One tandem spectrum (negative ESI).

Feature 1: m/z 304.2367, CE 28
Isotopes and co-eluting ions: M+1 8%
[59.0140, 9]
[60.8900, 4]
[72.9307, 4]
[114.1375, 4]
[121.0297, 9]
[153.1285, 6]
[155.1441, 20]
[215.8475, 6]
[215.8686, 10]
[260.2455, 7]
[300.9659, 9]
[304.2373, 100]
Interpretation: Likely the lipid FA 20:4 (C20H32O2, [M-H]-). What was isolated is the M+1 isotope of that ion. Confidence 0.87. Retention time: 0.4 min.

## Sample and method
Organism: Mus musculus
Mass spectrometer: Thermo Q Exactive HF hybrid Orbitrap
Study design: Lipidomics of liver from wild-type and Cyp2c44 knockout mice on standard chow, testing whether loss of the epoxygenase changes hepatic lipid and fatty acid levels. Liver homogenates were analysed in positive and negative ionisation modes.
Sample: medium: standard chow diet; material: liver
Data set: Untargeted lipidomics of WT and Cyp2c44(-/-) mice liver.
